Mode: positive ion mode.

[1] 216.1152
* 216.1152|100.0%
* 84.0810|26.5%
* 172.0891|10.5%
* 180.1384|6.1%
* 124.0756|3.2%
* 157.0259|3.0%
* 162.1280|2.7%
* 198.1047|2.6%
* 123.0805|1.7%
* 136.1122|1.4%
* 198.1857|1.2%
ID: Ion formula probably C11H19ClNO+. Confidence 0.81. Elutes at 4.8 min.
Fragment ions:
- m/z 216.1152 precursor
- m/z 198.1047 C11H17ClN+
- m/z 180.1384 C11H18NO+
- m/z 172.0891 C9H15ClN+
- m/z 162.1280 C11H16N+
- m/z 136.1122 C9H14N+
- m/z 124.0756 C7H10NO+
- m/z 123.0805 C8H11O+
- m/z 84.0810 C5H10N+

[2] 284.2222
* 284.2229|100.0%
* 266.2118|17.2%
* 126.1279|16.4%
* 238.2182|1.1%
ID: C16H30NO3+; most likely C16H29NO3 as [M+H]+. No structure assigned. Confidence 0.89. Elutes at 4.8 min.
Fragment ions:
- m/z 284.2229 precursor
- m/z 266.2118 C16H28NO2+
- m/z 126.1279 C8H16N+

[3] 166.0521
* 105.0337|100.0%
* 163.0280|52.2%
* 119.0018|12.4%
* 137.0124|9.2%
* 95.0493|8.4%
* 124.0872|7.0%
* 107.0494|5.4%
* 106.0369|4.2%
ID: Unassigned. Elutes at 5.8 min.

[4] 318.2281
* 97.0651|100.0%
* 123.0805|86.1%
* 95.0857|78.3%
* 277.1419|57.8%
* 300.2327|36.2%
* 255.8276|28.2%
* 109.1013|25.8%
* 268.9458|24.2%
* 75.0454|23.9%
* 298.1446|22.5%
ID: Composition C16H32NO5+; not identified further. A better scan would help confirm this. Confidence 0.96. Elutes at 5.8 min.
Fragment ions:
- m/z 123.0805 C8H11O+
- m/z 109.1013 C8H13+
- m/z 97.0651 C6H9O+
- m/z 95.0857 C7H11+

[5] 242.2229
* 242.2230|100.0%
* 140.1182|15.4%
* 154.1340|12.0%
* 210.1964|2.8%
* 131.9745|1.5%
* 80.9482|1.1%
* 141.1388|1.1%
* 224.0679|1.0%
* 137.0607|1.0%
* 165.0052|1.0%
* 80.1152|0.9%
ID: C13H28N3O+; most likely C13H27N3O as [M+H]+. No structure assigned. Confidence 0.85. Elutes at 6.9 min.
Fragment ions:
- m/z 242.2230 precursor
- m/z 210.1964 C12H24N3+
- m/z 154.1340 C8H16N3+
- m/z 141.1388 C8H17N2+
- m/z 140.1182 C7H14N3+

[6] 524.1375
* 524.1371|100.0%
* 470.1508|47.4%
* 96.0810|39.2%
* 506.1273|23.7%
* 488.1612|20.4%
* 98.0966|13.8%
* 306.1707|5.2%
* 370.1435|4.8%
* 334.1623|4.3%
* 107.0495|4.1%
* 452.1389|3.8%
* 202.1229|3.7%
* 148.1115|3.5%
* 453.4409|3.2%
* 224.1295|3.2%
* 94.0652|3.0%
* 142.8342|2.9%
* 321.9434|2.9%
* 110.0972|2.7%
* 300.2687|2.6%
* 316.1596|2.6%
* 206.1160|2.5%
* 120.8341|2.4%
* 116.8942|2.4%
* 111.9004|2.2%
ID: Mass differences fit H2O to 506.1273, HCl to 488.1612. Fragments with one fitting formula: 107.0495 C7H7O+, 98.0966 C6H12N+, 96.0810 C6H10N+, 94.0652 C6H8N+. Elutes at 7.1 min.

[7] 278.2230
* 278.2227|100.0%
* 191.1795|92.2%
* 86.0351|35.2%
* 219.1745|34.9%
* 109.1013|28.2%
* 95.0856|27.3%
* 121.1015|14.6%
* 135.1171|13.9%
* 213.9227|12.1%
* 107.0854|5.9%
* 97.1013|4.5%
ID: Ion formula probably C16H28N3O+. Confidence 0.68. Elutes at 8.1 min.
Fragment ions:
- m/z 278.2227 precursor
- m/z 219.1745 C15H23O+
- m/z 191.1795 C14H23+
- m/z 135.1171 C10H15+
- m/z 121.1015 C9H13+
- m/z 109.1013 C8H13+
- m/z 107.0854 C8H11+
- m/z 97.1013 C7H13+
- m/z 95.0856 C7H11+

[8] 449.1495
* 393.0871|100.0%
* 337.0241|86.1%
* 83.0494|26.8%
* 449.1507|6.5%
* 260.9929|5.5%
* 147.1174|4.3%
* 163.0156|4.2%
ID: [M+H]+ of C19H30O8P2; best candidate, uncertain: CC(C)(C)c1ccc(OP2(=O)OCC3(COP(=O)(O)OC3)CO2)c(C(C)(C)C)c1. Confidence 0.51. Elutes at 8.5 min.
Ranked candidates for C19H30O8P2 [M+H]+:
- 51% CC(C)(C)c1ccc(OP2(=O)OCC3(COP(=O)(O)OC3)CO2)c(C(C)(C)C)c1
- 49% none of these
Fragment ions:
- m/z 449.1507 precursor
- m/z 393.0871 C15H23O8P2+
- m/z 337.0241 C11H15O8P2+
- m/z 260.9929 C5H11O8P2+
- m/z 163.0156 C5H8O4P+
- m/z 147.1174 C11H15+
- m/z 83.0494 C5H7O+

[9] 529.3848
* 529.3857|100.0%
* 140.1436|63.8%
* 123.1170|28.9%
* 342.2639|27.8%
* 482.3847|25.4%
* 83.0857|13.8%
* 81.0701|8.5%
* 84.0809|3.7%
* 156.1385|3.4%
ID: Ion formula probably C28H53N2O7+. Confidence 0.58. Elutes at 8.8 min.
Fragment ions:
- m/z 529.3857 precursor
- m/z 342.2639 C19H36NO4+
- m/z 156.1385 C9H18NO+
- m/z 140.1436 C9H18N+
- m/z 123.1170 C9H15+
- m/z 84.0809 C5H10N+
- m/z 83.0857 C6H11+
- m/z 81.0701 C6H9+

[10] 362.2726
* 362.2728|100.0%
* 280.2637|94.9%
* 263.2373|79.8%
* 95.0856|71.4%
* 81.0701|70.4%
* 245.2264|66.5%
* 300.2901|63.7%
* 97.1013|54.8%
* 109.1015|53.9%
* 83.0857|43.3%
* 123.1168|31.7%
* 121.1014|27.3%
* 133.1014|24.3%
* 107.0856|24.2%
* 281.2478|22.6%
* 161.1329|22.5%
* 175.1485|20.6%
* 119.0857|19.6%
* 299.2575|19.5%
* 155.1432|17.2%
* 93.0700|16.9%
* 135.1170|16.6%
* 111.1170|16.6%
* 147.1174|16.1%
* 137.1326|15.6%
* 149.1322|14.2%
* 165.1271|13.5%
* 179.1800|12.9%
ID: Tentative formulas, best first: C19H40NO3S+, score 0.69. The first would be C19H39NO3S as [M+H]+. If C19H40NO3S+: fragments: 300.2901 C18H38NO2+, 299.2575 C18H35O3+, 281.2478 C18H33O2+, 280.2637 C18H34NO+, 263.2373 C18H31O+, 245.2264 C18H29+, 179.1800 C13H23+, 175.1485 C13H19+, 165.1271 C11H17O+, 161.1329 C12H17+, 155.1432 C10H19O+, 149.1322 C11H17+, 147.1174 C11H15+, 137.1326 C10H17+, 135.1170 C10H15+, 133.1014 C10H13+, 123.1168 C9H15+, 121.1014 C9H13+, 119.0857 C9H11+, 111.1170 C8H15+, 109.1015 C8H13+, 107.0856 C8H11+, 97.1013 C7H13+, 95.0856 C7H11+, 93.0700 C7H9+, 83.0857 C6H11+, 81.0701 C6H9+. Elutes at 9.0 min.

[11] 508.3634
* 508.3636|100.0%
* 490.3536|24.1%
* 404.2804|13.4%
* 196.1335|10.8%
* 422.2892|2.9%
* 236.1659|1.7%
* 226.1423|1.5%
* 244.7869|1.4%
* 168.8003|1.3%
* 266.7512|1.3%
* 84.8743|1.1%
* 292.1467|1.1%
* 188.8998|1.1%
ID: Ion formula probably C29H50NO6+. Confidence 0.87. Elutes at 9.8 min.
Fragment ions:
- m/z 508.3636 precursor
- m/z 490.3536 C29H48NO5+
- m/z 404.2804 C24H38NO4+
- m/z 196.1335 C11H18NO2+

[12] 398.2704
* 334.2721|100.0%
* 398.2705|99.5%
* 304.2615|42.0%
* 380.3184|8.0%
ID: Ion formula probably C20H41NNaO3S+. Confidence 0.52. Elutes at 9.8 min.
Fragment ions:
- m/z 398.2705 precursor
- m/z 334.2721 C19H37NNaO2+
- m/z 304.2615 C18H35NNaO+

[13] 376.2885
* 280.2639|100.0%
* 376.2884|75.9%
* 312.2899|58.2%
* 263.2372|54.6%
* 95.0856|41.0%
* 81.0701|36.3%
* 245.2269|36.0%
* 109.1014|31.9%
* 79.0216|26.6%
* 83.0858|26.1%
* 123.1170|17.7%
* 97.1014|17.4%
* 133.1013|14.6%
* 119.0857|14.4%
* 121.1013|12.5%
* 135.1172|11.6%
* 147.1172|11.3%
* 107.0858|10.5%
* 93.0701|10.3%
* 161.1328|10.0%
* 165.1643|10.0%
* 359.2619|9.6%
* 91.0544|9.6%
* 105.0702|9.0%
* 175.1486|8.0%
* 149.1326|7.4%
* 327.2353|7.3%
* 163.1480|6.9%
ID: Tentative formulas, best first: C20H42NO3S+, score 0.86. The first would be C20H41NO3S as [M+H]+. If C20H42NO3S+: main product ions: 359.2619 C20H39O3S+, 327.2353 C19H35O2S+, 312.2899 C19H38NO2+, 280.2639 C18H34NO+, 263.2372 C18H31O+, 245.2269 C18H29+, 175.1486 C13H19+, 165.1643 C12H21+, 163.1480 C12H19+, 161.1328 C12H17+, 149.1326 C11H17+, 147.1172 C11H15+, 135.1172 C10H15+, 133.1013 C10H13+, 123.1170 C9H15+, 121.1013 C9H13+, 119.0857 C9H11+, 109.1014 C8H13+, 107.0858 C8H11+, 105.0702 C8H9+, 97.1014 C7H13+, 95.0856 C7H11+, 93.0701 C7H9+, 91.0544 C7H7+, 83.0858 C6H11+, 81.0701 C6H9+, 79.0216 C2H7OS+. Elutes at 9.8 min.

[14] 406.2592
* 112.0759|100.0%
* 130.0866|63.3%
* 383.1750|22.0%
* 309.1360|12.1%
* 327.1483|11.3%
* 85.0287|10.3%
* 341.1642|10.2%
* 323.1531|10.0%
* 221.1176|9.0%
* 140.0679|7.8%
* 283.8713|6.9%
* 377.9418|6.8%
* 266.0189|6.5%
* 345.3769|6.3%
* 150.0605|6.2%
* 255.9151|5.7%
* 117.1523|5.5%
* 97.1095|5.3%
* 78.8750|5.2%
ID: Fragments with one fitting formula: 130.0866 C6H12NO2+, 112.0759 C6H10NO+, 85.0287 C4H5O2+. Tentative formulas, best first: C23H36NO5+, score 0.18. Elutes at 9.9 min.

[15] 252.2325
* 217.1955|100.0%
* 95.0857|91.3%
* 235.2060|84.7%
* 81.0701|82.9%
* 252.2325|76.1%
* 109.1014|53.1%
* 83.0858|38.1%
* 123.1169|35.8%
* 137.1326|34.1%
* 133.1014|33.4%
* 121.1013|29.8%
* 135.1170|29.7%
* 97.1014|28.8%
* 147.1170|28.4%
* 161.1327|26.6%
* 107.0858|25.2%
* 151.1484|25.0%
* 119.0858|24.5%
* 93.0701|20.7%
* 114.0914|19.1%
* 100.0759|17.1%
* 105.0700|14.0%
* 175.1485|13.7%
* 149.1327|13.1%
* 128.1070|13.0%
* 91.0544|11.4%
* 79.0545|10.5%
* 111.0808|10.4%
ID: C16H30NO+; most likely C16H29NO as [M+H]+. No structure assigned. Confidence 0.82. Elutes at 10.6 min.
Fragment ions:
- m/z 252.2325 precursor
- m/z 235.2060 C16H27O+
- m/z 217.1955 C16H25+
- m/z 175.1485 C13H19+
- m/z 151.1484 C11H19+
- m/z 149.1327 C11H17+
- m/z 137.1326 C10H17+
- m/z 135.1170 C10H15+
- m/z 133.1014 C10H13+
- m/z 128.1070 C7H14NO+
- m/z 123.1169 C9H15+
- m/z 121.1013 C9H13+
- m/z 119.0858 C9H11+
- m/z 114.0914 C6H12NO+
- m/z 111.0808 C7H11O+
- m/z 109.1014 C8H13+
- m/z 107.0858 C8H11+
- m/z 105.0700 C8H9+
- m/z 100.0759 C5H10NO+
- m/z 97.1014 C7H13+
- m/z 95.0857 C7H11+
- m/z 93.0701 C7H9+
- m/z 91.0544 C7H7+
- m/z 83.0858 C6H11+
- m/z 81.0701 C6H9+
- m/z 79.0545 C6H7+

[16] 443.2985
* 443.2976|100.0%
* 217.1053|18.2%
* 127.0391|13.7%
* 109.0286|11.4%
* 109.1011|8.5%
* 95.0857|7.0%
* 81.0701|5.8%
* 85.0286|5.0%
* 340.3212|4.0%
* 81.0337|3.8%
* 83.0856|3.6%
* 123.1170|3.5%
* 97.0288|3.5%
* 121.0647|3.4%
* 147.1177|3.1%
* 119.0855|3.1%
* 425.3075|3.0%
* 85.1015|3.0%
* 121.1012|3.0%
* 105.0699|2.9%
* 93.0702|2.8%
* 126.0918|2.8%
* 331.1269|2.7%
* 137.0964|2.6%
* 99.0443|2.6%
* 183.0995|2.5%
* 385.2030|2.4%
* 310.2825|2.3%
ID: C22H44NaO7+; most likely C22H44O7 as [M+Na]+. No structure assigned. This ion alone may not settle the call. Confidence 0.78. Elutes at 10.7 min.
Fragment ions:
- m/z 443.2976 precursor
- m/z 217.1053 C8H18NaO5+
- m/z 183.0995 C8H16NaO3+
- m/z 147.1177 C11H15+
- m/z 137.0964 C9H13O+
- m/z 127.0391 C6H7O3+
- m/z 123.1170 C9H15+
- m/z 121.1012 C9H13+
- m/z 121.0647 C8H9O+
- m/z 119.0855 C9H11+
- m/z 109.1011 C8H13+
- m/z 109.0286 C6H5O2+
- m/z 105.0699 C8H9+
- m/z 99.0443 C5H7O2+
- m/z 97.0288 C5H5O2+
- m/z 95.0857 C7H11+
- m/z 93.0702 C7H9+
- m/z 85.1015 C6H13+
- m/z 85.0286 C4H5O2+
- m/z 83.0856 C6H11+
- m/z 81.0701 C6H9+
- m/z 81.0337 C5H5O+

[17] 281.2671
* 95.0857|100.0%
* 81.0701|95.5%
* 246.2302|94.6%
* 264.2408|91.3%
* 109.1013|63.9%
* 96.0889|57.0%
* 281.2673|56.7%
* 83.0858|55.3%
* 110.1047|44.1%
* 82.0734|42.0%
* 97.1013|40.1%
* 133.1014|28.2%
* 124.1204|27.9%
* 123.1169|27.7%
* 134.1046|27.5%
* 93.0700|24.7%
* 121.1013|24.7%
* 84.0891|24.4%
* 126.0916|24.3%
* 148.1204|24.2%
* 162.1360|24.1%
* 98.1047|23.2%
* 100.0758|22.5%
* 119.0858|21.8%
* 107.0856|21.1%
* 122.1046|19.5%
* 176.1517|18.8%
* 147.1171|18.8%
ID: Tentatively the lipid FA 18:2 amide (C18H33NO, [M+H]+). What was isolated is the M+1 isotope of that ion. Confidence 0.62. Elutes at 11.2 min.

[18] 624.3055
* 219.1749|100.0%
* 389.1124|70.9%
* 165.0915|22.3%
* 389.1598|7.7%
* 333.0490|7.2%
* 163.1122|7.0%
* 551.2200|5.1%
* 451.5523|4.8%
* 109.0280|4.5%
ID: Fragments with one fitting formula: 165.0915 C10H13O2+, 163.1122 C11H15O+. Elutes at 11.5 min.

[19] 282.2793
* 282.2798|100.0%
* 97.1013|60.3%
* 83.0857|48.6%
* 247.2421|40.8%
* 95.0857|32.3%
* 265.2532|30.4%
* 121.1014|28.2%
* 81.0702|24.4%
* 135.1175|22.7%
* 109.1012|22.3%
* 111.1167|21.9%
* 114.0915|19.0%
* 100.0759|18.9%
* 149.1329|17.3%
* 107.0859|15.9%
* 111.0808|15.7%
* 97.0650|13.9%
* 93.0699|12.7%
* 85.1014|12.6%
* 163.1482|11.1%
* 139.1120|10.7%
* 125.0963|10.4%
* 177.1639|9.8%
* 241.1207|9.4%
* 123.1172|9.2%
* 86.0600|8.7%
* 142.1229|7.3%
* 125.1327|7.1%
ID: Tentatively the lipid FA 18:1 amide (C18H35NO, [M+H]+). Confidence 0.52. Elutes at 12.5 min.
Fragment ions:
- m/z 282.2798 precursor
- m/z 265.2532 C18H33O+
- m/z 247.2421 C18H31+
- m/z 149.1329 C11H17+
- m/z 142.1229 C8H16NO+
- m/z 139.1120 C9H15O+
- m/z 135.1175 C10H15+
- m/z 125.1327 C9H17+
- m/z 125.0963 C8H13O+
- m/z 123.1172 C9H15+
- m/z 121.1014 C9H13+
- m/z 114.0915 C6H12NO+
- m/z 111.1167 C8H15+
- m/z 111.0808 C7H11O+
- m/z 109.1012 C8H13+
- m/z 107.0859 C8H11+
- m/z 100.0759 C5H10NO+
- m/z 97.1013 C7H13+
- m/z 97.0650 C6H9O+
- m/z 95.0857 C7H11+
- m/z 93.0699 C7H9+
- m/z 86.0600 C4H8NO+
- m/z 85.1014 C6H13+
- m/z 83.0857 C6H11+
- m/z 81.0702 C6H9+

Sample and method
Source given for the study: environmental samples
MS platform: Q Exactive
Material: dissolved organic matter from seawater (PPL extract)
Extract: solid phase extraction (PPL), methanol
Method: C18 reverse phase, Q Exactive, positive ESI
Dataset: Lab ETNP 2017 and 2018
MassIVE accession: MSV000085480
